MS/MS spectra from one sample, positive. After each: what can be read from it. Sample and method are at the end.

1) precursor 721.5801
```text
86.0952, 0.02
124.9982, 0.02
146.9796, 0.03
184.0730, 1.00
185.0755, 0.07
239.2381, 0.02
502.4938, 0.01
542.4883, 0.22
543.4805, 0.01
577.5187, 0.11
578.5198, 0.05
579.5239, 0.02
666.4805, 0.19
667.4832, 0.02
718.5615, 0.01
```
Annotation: A weak lead: PC O-31:1, C39H78NO7P, [M+NH4]+. Observed at 555 s.
Peak formulas, by exact mass: 542.4883 C36H64NO2+ (loss of C3H18NO5P)

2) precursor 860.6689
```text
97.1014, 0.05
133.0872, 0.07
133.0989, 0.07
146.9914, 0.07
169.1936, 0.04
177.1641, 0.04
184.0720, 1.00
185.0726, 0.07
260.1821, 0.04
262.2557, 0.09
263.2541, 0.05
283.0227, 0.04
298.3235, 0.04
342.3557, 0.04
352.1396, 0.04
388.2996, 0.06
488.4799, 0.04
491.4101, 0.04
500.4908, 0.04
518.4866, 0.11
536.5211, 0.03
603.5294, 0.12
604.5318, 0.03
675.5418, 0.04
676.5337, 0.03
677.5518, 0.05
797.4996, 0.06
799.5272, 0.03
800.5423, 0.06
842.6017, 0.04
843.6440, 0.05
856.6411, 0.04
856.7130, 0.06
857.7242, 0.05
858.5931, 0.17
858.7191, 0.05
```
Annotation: A weak lead: PS O-42:1, C48H94NO9P, [M+H]+. Observed at 589 s.
Peak formulas, by exact mass: 843.6440 C48H92O9P+ (loss of NH3) | 603.5294 C39H71O4+ | 388.2996 C28H38N+ | 146.9914 C4H3O6+ | 97.1014 C7H13+

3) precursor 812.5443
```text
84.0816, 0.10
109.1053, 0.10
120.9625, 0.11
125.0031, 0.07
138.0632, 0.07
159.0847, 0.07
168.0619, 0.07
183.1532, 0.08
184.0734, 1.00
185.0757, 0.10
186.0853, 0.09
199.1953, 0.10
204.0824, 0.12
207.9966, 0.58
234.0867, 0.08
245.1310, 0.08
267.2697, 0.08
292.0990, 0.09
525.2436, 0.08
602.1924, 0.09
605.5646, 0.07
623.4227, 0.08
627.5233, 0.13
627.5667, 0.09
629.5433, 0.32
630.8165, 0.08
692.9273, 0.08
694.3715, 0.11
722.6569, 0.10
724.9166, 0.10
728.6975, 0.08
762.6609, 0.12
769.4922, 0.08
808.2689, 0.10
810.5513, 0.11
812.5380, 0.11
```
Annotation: Tentative composition C44H79NO10P+. Observed at 352 s.

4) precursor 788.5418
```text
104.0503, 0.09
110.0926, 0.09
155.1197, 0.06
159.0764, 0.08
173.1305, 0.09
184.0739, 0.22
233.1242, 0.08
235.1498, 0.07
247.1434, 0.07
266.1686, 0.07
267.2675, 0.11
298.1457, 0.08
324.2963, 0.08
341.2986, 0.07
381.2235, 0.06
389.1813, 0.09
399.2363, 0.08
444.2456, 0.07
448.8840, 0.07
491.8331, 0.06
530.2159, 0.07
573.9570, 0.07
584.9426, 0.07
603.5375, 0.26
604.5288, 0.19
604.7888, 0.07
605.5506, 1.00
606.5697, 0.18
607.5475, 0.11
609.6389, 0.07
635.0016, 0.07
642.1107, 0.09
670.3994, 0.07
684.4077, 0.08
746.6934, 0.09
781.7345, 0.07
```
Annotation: Tentative composition C42H79NO10P+. Likely class: Glycerophospholipids. Observed at 320 s.
Peak formulas, by exact mass: 604.5288 C38H70NO4+ (loss of C4H9O6P) | 399.2363 C21H35O7+ | 381.2235 C21H33O6+ | 267.2675 C18H35O+ | 247.1434 C12H24O3P+ | 173.1305 C13H17+

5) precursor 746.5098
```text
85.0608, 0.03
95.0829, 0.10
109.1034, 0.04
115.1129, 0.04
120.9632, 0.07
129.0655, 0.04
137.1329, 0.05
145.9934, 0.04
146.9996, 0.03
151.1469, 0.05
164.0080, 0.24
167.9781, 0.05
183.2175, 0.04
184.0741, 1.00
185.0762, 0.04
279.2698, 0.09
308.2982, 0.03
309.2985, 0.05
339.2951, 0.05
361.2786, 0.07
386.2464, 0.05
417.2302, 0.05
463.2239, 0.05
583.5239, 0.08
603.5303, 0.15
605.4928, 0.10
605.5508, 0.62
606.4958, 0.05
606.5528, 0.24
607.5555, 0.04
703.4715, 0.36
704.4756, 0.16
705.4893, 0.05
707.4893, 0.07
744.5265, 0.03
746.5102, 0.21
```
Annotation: Tentative composition C41H74NNaO7P+. This ion alone may not settle the call. Observed at 749 s.
Peak formulas, by exact mass: 746.5102 C41H74NNaO7P+ (precursor) | 386.2464 C27H32NO+ | 164.0080 C2H8NNaO4P+ | 151.1469 C11H19+

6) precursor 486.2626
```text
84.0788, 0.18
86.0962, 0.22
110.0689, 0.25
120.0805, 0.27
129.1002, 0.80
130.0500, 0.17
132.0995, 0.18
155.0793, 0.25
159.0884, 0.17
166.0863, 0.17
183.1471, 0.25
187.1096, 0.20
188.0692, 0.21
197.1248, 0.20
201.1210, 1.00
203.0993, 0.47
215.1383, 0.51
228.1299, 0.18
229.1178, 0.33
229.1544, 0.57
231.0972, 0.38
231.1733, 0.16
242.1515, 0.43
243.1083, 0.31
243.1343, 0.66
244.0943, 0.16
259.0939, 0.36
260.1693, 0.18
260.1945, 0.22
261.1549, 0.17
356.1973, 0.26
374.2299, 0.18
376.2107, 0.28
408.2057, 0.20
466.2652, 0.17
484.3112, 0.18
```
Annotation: Small ions: 130.0500 C5H8NO3+, 120.0805 C8H10N+, 86.0962 C5H12N+. Often a marker: 120.0805 (phenylalanine immonium), 86.0962 (leucine or isoleucine immonium); isomers are possible. Formula: undetermined. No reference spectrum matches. Observed at 193 s.

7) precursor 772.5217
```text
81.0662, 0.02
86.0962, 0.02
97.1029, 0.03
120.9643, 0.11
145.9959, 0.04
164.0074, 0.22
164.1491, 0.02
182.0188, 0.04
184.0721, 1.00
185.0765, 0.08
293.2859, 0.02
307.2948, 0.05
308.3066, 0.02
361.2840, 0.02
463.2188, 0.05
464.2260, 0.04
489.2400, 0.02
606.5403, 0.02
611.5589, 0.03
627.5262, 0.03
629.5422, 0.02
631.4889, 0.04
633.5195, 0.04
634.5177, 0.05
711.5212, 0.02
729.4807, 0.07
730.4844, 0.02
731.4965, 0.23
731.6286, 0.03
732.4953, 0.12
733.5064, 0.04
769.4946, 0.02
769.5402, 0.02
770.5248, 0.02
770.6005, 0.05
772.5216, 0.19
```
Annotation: Tentative composition C43H76NNaO7P+. This ion alone may not settle the call. Observed at 736 s.
Peak formulas, by exact mass: 772.5216 C43H76NNaO7P+ (precursor) | 729.4807 C41H71NaO7P+ (loss of C2H5N) | 634.5177 C42H68NO3+ (loss of CH8NaO4P) | 307.2948 C19H40NaO+ | 164.0074 C2H8NNaO4P+

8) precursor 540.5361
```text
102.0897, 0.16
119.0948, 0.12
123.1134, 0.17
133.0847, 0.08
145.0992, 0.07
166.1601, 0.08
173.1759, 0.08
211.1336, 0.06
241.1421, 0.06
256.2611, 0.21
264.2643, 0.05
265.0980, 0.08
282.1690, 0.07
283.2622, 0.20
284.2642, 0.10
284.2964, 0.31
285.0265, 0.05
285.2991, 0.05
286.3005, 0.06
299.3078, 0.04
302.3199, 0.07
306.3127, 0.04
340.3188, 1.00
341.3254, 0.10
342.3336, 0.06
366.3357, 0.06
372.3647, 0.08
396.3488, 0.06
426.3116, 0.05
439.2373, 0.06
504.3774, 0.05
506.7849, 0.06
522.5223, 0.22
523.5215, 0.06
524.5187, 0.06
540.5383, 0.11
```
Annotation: Tentative composition C34H70NO3+. Observed at 489 s.
Peak formulas, by exact mass: 522.5223 C34H68NO2+ (loss of H2O) | 342.3336 C21H44NO2+ (loss of C13H26O) | 340.3188 C21H42NO2+ | 283.2622 C18H35O2+ | 256.2611 C16H34NO+

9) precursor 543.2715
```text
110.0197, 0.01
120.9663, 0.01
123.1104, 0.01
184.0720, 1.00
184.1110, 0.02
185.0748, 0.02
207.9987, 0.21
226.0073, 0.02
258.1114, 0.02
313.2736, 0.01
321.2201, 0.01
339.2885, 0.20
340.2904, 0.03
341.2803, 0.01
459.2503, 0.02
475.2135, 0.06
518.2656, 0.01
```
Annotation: Candidate ion formulas, none certain: C26H43N2O8S+, score 0.09. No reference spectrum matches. Observed at 403 s.

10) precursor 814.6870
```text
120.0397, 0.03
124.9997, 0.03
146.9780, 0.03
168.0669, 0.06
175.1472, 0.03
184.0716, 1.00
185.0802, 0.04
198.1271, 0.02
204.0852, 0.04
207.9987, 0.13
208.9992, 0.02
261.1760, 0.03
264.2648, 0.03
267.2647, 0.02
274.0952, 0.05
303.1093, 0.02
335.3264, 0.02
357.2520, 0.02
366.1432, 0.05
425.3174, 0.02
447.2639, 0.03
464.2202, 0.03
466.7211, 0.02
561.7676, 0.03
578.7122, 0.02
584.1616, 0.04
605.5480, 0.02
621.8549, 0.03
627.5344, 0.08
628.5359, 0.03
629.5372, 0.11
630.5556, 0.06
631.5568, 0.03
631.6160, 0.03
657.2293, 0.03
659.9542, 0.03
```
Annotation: Probably SM 42:2;O2, C47H93N2O6P, as [M+H]+. What was isolated is the M+1 isotope of that ion. Observed at 381 s.

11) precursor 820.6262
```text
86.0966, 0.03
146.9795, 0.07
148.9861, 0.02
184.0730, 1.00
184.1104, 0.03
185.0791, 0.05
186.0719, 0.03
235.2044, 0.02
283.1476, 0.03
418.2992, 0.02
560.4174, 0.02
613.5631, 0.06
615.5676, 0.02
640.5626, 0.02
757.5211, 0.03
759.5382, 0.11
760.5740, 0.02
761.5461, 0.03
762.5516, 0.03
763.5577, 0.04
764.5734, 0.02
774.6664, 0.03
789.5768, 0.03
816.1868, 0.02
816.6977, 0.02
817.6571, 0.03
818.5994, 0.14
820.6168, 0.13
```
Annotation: Likely formula C48H86NO7P ([M+H]+, ion C48H87NO7P+). Likely class: Glycerophospholipids. Observed at 644 s.
Peak formulas, by exact mass: 820.6168 C48H87NO7P+ (precursor) | 613.5631 C38H78O3P+

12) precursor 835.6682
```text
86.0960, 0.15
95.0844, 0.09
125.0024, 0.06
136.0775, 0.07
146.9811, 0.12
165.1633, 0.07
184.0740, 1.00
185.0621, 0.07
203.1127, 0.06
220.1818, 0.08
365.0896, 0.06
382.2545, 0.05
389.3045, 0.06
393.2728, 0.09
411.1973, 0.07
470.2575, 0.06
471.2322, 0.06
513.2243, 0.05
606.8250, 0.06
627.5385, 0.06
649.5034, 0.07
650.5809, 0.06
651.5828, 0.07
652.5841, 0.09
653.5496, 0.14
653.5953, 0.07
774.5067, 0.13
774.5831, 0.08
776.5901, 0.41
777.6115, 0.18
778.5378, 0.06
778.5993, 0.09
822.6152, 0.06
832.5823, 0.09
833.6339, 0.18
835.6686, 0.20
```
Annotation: Likely formula C49H91N2O6P ([M+H]+, ion C49H92N2O6P+). Observed at 531 s.
Peak formulas, by exact mass: 835.6686 C49H92N2O6P+ (precursor) | 777.6115 C47H86O6P+ (loss of C2H6N2) | 776.5901 C46H83NO6P+ (loss of C3H9N) | 649.5034 C38H70N2O4P+ (loss of C11H22O2) | 165.1633 C12H21+ | 95.0844 C7H11+ | 86.0960 C5H12N+

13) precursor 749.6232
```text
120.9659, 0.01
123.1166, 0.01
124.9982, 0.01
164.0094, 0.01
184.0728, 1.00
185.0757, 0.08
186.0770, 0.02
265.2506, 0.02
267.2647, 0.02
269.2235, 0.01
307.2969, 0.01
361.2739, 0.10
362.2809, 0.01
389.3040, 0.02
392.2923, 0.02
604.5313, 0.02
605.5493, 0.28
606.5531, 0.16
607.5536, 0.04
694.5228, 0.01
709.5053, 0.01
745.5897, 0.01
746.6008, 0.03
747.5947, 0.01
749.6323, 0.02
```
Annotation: A weak lead: PC O-34:0, C42H86NO7P, [M+H]+. What was isolated is the M+1 isotope of that ion. Observed at 605 s.

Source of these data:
Species: Homo sapiens
MS platform: maXis
Preparation in this study: Sputum extracted with ethyl acetate then methanol, diluted in methanol with ampicillin internal standard; Bruker maXis Impact II LC-MS/MS, Kinetex C18 UPLC column, 14 min water-acetonitrile gradient.
Extract: ethyl acetate and methanol
Clinical group: cystic fibrosis
Method: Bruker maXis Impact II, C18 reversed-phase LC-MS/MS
Material: sputum
Title: Longitudinal CF Sputum Samples
